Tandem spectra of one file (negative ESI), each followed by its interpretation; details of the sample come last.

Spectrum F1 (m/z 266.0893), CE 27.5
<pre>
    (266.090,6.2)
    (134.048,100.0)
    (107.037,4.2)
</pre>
[M-H]- of C10H13N5O4, probably Adenosine, Nc1ncnc2c1ncn2C1OC(CO)C(O)C1O. Confidence 0.78.
Assigned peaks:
- 266.090 C10H12N5O4- (precursor)
- 134.048 C5H4N5- deprotonated adenine
- 107.037 C4H3N4-
Chance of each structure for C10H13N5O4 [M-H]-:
- Adenosine, Nc1ncnc2c1ncn2C1OC(CO)C(O)C1O (0.78)
- something else (0.22)

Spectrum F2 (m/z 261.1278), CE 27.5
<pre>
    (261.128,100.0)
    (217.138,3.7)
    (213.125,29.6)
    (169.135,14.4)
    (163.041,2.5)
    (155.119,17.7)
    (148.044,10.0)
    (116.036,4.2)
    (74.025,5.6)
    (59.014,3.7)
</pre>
[M-H]- of C11H22N2O3S; a weak lead is Leu-met, CSCCC(NC(=O)C(N)CC(C)C)C(=O)O or something close to it. Class: Carboxylic acids and derivatives. Confidence 0.50.
Assigned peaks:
- 261.128 C11H21N2O3S- (precursor)
- 217.138 C10H21N2OS- (loss of CO2)
- 213.125 C10H17N2O3- (loss of CH4S)
- 169.135 C9H17N2O- (loss of C2H4O2S)
- 155.119 C8H15N2O-
- 148.044 C5H10NO2S-
- 116.036 C4H6NO3-
- 74.025 C2H4NO2-
- 59.014 C2H3O2-
Chance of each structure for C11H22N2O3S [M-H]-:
- H-Ile-Met-OH, CCC(C)C(N)C(=O)NC(CCSC)C(=O)O (0.18)
- Leu-met, CSCCC(NC(=O)C(N)CC(C)C)C(=O)O (0.18)
- something else (0.64)

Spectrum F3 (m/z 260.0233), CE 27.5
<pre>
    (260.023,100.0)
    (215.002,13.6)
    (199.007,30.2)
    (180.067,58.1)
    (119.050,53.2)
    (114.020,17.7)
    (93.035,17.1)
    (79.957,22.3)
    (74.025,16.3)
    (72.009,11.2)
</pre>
[M-H]- of C9H11NO6S, probably tyrosine O-sulfate, NC(Cc1ccc(OS(=O)(=O)O)cc1)C(=O)O. Class: Carboxylic acids and derivatives. Confidence 0.75.
Assigned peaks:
- 260.023 C9H10NO6S- (precursor)
- 215.002 C8H7O5S- (loss of CH3NO)
- 199.007 C8H7O4S- (loss of CH3NO2)
- 180.067 C9H10NO3- (*Oc1ccc(CC(N)C(=O)O)cc1)
- 119.050 C8H7O-
- 114.020 C4H4NO3-
- 93.035 C6H5O-
- 74.025 C2H4NO2- glycinate
- 72.009 C2H2NO2-
Chance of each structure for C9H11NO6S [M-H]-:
- tyrosine O-sulfate, NC(Cc1ccc(OS(=O)(=O)O)cc1)C(=O)O (0.75)
- something else (0.25)

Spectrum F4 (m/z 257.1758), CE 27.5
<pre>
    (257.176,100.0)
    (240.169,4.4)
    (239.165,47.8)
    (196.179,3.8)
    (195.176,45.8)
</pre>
[M-H]- of C14H26O4; a weak lead is Tetradecanedioic acid, O=C(O)CCCCCCCCCCCCC(=O)O or something close to it. Class: Fatty Acyls. Confidence 0.65.
Assigned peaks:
- 257.176 C14H25O4- (precursor)
- 239.165 C14H23O3- (loss of H2O)
- 195.176 C13H23O- (loss of CH2O3)
Chance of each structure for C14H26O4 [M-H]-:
- Tetradecanedioic acid, O=C(O)CCCCCCCCCCCCC(=O)O (0.65)
- 3,8-dimethyldodecanedioic acid, CC(CCCCC(C)CC(=O)O)CCCC(=O)O (0.04)
- something else (0.31)

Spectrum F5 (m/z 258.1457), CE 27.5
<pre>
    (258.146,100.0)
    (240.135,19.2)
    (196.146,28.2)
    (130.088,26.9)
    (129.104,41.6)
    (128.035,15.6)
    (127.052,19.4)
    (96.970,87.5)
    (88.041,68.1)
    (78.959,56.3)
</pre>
Ion C11H20N3O4-, likely [M-H]- of C11H21N3O4; structure open. Confidence 0.99.
Assigned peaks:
- 258.146 C11H20N3O4- (precursor)
- 240.135 C11H18N3O3- (loss of H2O)
- 196.146 C10H18N3O- (loss of CH2O3)
- 130.088 C6H12NO2-
- 129.104 C6H13N2O-
- 128.035 C5H6NO3-
- 127.052 C5H7N2O2-
- 88.041 C3H6NO2-

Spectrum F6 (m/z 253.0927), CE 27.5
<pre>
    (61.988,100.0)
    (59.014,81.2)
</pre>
Ion formula probably C9H17O8-. Some main peaks are unassigned, so the spectrum may be mixed.

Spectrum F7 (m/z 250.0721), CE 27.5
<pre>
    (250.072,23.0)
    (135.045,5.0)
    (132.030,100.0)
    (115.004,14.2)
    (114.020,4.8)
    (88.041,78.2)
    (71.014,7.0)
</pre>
[M-H]- of C12H13NO5, probably Phenylacetylaspartic acid, O=C(O)CC(NC(=O)Cc1ccccc1)C(=O)O. Class: Carboxylic acids and derivatives. Confidence 0.85.
Assigned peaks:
- 250.072 C12H12NO5- (precursor)
- 135.045 C8H7O2-
- 132.030 C4H6NO4- (*NC(CC(=O)O)C(=O)O)
- 115.004 C4H3O4- (*C(CC(=O)O)C(=O)O)
- 114.020 C4H4NO3-
- 88.041 C3H6NO2-
- 71.014 C3H3O2-
Chance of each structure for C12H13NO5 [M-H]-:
- Phenylacetylaspartic acid, O=C(O)CC(NC(=O)Cc1ccccc1)C(=O)O (0.85)
- something else (0.15)

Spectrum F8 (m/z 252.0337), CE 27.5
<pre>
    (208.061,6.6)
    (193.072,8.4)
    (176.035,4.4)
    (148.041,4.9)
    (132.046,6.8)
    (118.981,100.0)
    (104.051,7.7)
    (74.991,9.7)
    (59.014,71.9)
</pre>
Ion C11H10NO4S-, likely [M-H]- of C11H11NO4S; structure open. Confidence 0.73.
Assigned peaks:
- 208.061 C10H10NO4- (loss of CS)
- 176.035 C9H6NO3- (loss of C2H4OS)
- 148.041 C8H6NO2-
- 132.046 C8H6NO-
- 118.981 C3H3O3S-
- 104.051 C7H6N-
- 74.991 C2H3OS-
- 59.014 C2H3O2-
Chance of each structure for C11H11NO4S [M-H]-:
- 4-(4-methylphenyl)-1,1-dioxo-1,4-thiazinane-3,5-dione, Cc1ccc(N2C(=O)CS(=O)(=O)CC2=O)cc1 (0.13)
- something else (0.87)

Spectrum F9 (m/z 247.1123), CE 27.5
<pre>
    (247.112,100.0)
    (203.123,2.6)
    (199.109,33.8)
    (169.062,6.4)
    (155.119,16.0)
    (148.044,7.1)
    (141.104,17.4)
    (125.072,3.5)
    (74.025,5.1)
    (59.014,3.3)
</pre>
Likely CSCCC(NC(=O)C(N)C(C)C)C(=O)O or a close isomer (C10H20N2O3S, [M-H]-). Class: Carboxylic acids and derivatives. Confidence 0.80.
Assigned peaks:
- 247.112 C10H19N2O3S- (precursor)
- 203.123 C9H19N2OS- (loss of CO2)
- 199.109 C9H15N2O3- (loss of CH4S)
- 169.062 C7H9N2O3- (loss of C3H10S)
- 155.119 C8H15N2O- (loss of C2H4O2S)
- 148.044 C5H10NO2S- (loss of C5H9NO)
- 141.104 C7H13N2O-
- 125.072 C6H9N2O-
- 74.025 C2H4NO2-
- 59.014 C2H3O2-
Chance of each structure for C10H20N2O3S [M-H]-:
- CSCCC(NC(=O)C(N)C(C)C)C(=O)O (0.80)
- something else (0.20)

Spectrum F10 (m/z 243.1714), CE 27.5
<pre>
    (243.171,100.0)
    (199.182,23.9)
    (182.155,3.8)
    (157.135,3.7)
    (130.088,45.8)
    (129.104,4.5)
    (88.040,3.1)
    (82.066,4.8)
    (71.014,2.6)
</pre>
Ion C12H23N2O3-, likely [M-H]- of C12H24N2O3; structure open. Class: Carboxylic acids and derivatives. Confidence 0.97.
Assigned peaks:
- 243.171 C12H23N2O3- (precursor)
- 199.182 C11H23N2O- (loss of CO2)
- 182.155 C11H20NO- (loss of CH3NO2)
- 157.135 C8H17N2O- (loss of C4H6O2)
- 130.088 C6H12NO2-
- 129.104 C6H13N2O-
- 88.040 C3H6NO2-
- 82.066 C5H8N-
- 71.014 C3H3O2-
Chance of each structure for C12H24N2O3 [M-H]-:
- Leucylleucine, CC(C)CC(N)C(=O)NC(CC(C)C)C(=O)O (0.30)
- H-Leu-Ile-OH, CCC(C)C(NC(=O)C(N)CC(C)C)C(=O)O (0.13)
- H-Ile-Leu-OH, CCC(C)C(N)C(=O)NC(CC(C)C)C(=O)O (0.05)
- Isoleucylisoleucine, CCC(C)C(N)C(=O)NC(C(=O)O)C(C)CC (0.04)
- something else (0.48)

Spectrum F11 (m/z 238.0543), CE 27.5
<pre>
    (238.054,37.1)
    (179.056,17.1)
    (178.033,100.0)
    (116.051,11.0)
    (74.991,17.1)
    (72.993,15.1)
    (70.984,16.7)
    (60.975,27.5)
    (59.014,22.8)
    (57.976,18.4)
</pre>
Ion formula probably C11H12NO3S-. Confidence 0.80.
Assigned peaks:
- 238.054 C11H12NO3S- (precursor)
- 178.033 C9H8NOS- (loss of C2H4O2)
- 116.051 C8H6N-
- 74.991 C2H3OS-
- 72.993 C2HO3-
- 60.975 CHOS-
- 59.014 C2H3O2-
- 57.976 CNS-

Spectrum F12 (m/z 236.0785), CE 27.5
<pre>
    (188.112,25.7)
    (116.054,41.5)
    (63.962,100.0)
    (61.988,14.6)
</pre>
Ion formula probably C9H18NO2S2-. Confidence 0.69.
Assigned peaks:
- 188.112 C9H18NOS- (loss of OS)
- 116.054 C5H10NS-

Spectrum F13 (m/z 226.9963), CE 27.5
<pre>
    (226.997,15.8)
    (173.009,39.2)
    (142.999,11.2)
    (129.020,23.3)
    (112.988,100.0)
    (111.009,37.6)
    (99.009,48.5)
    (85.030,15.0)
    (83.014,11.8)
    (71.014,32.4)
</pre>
Ion C6H8ClO7-, likely [M-H]- of C6H9ClO7; structure open. Confidence 0.80.
Assigned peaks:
- 226.997 C6H8ClO7- (precursor)
- 173.009 C6H5O6- (loss of H3ClO)
- 142.999 C5H3O5- (loss of CH5ClO2)
- 129.020 C5H5O4- (loss of CH3ClO3)
- 112.988 C4HO4-
- 111.009 C5H3O3-
- 99.009 C4H3O3-
- 85.030 C4H5O2-
- 83.014 C4H3O2-
- 71.014 C3H3O2-
Chance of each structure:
- O=C1OC(C(O)CO)C2(O)OC12O as [M+Cl]- (0.08)
- 5-[(1S)-1,2-dihydroxyethyl]-4-hydroperoxyoxolane-2,3-dione, O=C1OC(C(O)CO)C(OO)C1=O as [M+Cl]- (0.07)
- 5-[(1S)-1,2-dihydroxyethyl]-3,3-dihydroxyoxolane-2,4-dione, O=C1OC(C(O)CO)C(=O)C1(O)O as [M+Cl]- (0.06)
- O=C(O)C(O)C(O)C(Cl)C(O)C(=O)O as [M-H]- (in silico) (0.04)
- something else (0.75)

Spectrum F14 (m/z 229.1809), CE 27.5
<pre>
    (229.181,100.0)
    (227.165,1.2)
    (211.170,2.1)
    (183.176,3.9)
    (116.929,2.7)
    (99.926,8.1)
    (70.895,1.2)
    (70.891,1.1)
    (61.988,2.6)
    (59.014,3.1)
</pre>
Composition C13H25O3-; not identified further.

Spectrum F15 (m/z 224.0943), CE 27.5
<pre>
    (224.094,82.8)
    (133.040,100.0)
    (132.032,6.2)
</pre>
[M-H]- of C12H11N5; a weak lead is N-Benzyladenine, c1ccc(CNc2ncnc3nc[nH]c23)cc1 or something close to it. Class: Imidazopyrimidines. Confidence 0.66.
Assigned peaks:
- 224.094 C12H10N5- (precursor)
- 133.040 C5H3N5-•
Chance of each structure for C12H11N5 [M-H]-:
- N-Benzyladenine, c1ccc(CNc2ncnc3nc[nH]c23)cc1 (0.45)
- N-benzylpurin-5-amine, C1=NC=NC2=NC=NC12NCc1ccccc1 (0.28)
- 3-benzyl-7H-purin-2-imine, N=c1ncc2[nH]cnc2n1Cc1ccccc1 (0.07)
- something else (0.20)

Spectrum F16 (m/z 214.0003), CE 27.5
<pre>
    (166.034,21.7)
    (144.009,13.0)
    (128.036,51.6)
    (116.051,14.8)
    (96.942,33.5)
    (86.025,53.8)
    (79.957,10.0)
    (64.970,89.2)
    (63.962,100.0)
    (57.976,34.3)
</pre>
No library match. Ranked ion formulas (unconfirmed): C8H8NO2S2-, score 0.85. Top candidate: [M-H]- of C8H9NO2S2. Assuming C8H8NO2S2-: peaks explained: 166.034 C8H8NOS-, 116.051 C8H6N-, 96.942 HO2S2-, 86.025 C3H4NO2-, 64.970 HO2S-, 57.976 CNS-.

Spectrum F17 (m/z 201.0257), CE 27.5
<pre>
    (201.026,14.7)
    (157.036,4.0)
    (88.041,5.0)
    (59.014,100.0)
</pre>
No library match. Ranked ion formulas (unconfirmed): C5H13O4S2-, score 0.21; C5H5N4O5-, score 0.08.

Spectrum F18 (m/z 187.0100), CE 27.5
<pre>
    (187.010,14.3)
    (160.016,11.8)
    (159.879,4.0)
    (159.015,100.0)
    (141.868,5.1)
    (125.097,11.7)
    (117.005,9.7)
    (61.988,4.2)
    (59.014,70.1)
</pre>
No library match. No formula scored well. Losses from the precursor: CO to 159.015.

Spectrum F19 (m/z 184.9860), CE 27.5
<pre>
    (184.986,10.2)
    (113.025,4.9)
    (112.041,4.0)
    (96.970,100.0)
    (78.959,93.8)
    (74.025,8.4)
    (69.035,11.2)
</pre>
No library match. Ranked ion formulas (unconfirmed): C3H6O7P-, score 0.71. Top candidate: [M-H]- of C3H7O7P. Assuming C3H6O7P-: peaks explained: 96.970 H2O4P-, 78.959 O3P-.

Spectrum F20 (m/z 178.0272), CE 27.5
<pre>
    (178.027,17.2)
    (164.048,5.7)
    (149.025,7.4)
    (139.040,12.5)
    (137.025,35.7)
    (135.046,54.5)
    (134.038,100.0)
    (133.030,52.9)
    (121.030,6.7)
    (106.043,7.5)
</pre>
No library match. No formula scored well. Losses from the precursor: CO2 to 134.038.

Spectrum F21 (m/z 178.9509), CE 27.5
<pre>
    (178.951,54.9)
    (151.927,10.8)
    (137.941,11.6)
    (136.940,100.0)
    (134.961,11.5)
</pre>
Likely inorganic or metal-containing ion. Confidence 0.80.

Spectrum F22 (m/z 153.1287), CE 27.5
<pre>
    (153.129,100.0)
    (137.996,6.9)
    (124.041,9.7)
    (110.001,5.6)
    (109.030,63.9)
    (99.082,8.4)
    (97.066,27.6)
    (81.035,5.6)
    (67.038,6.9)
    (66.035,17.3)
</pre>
Ion C10H17O-, likely [M-H]- of C10H18O; structure open.

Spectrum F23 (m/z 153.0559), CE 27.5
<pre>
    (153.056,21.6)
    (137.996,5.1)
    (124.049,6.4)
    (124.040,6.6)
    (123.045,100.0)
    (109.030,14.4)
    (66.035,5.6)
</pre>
Tentatively Hydroxytyrosol, OCCc1ccc(O)c(O)c1 (C8H10O3, [M-H]-). Class: Phenols. Confidence 0.67.
Assigned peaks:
- 153.056 C8H9O3- (precursor)
- 123.045 C7H7O2- (loss of CH2O)
- 109.030 C6H5O2- (loss of C2H4O)
Chance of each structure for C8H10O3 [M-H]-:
- Hydroxytyrosol, OCCc1ccc(O)c(O)c1 (0.67)
- 5-hydroxy-2-oxabicyclo[3.3.1]non-7-en-6-one, O=C1C=CC2CC1(O)CCO2 (0.06)
- 4-hydroxy-4-(2-hydroxyethyl)cyclohexa-2,5-dien-1-one, O=C1C=CC(O)(CCO)C=C1 (0.04)
- something else (0.23)

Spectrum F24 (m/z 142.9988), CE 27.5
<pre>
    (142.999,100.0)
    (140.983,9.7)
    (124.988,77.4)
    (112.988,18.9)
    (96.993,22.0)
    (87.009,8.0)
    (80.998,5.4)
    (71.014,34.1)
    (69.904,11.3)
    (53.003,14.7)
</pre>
Ion formula probably C5H3O5-. This spectrum alone may not be enough to confirm it. Confidence 0.75.
Assigned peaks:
- 142.999 C5H3O5- (precursor)
- 112.988 C4HO4- (loss of CH2O)
- 96.993 C4HO3- (loss of CH2O2)
- 87.009 C3H3O3- (loss of C2O2)
- 80.998 C4HO2- (loss of CH2O3)
- 71.014 C3H3O2- (loss of C2O3)
- 53.003 C3HO- (loss of C2H2O4)

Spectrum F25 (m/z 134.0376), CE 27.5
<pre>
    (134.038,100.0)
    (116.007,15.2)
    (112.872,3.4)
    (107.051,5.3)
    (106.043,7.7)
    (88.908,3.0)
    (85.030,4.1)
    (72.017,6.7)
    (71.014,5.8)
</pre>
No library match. No formula scored well. Losses from the precursor: CO to 106.043.

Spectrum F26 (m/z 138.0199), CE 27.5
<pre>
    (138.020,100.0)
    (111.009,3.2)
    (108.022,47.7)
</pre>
Ion C6H4NO3-, likely [M-H]- of C6H5NO3; structure open.

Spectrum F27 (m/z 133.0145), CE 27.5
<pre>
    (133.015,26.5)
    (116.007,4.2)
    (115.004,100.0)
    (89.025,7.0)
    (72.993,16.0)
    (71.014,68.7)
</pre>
Ion formula probably C4H5O5-. This spectrum alone may not be enough to confirm it. Confidence 0.55.
Assigned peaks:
- 133.015 C4H5O5- (precursor)
- 115.004 C4H3O4- (loss of H2O)
- 89.025 C3H5O3- (loss of CO2)
- 72.993 C2HO3- (loss of C2H4O2)
- 71.014 C3H3O2- (loss of CH2O3)

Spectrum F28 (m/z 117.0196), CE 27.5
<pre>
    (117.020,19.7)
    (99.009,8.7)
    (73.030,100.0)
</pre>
[M-H]- of C4H6O4, probably Succinic acid, O=C(O)CCC(=O)O. Confidence 0.73.
Assigned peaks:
- 117.020 C4H5O4- (precursor)
- 99.009 C4H3O3- (loss of H2O)
- 73.030 C3H5O2- (loss of CO2)
Chance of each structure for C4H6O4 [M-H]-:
- Succinic acid, O=C(O)CCC(=O)O (0.73)
- something else (0.27)

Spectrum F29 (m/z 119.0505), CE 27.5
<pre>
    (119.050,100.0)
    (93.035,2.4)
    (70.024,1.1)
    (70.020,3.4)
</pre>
Ion formula probably C8H7O-.

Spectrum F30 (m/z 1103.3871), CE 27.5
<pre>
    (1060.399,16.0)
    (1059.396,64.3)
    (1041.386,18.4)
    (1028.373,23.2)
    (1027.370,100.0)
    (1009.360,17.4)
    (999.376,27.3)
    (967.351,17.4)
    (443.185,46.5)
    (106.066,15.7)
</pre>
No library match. No formula scored well. Losses from the precursor: CO2 to 1059.396. Fragments with one fitting formula: 106.066 C7H8N-.

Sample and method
Study organism: Carica papaya
Instrument: Q Exactive
Title: Reference metabolome of Carica papaya, several tissues, redundant spectra removed
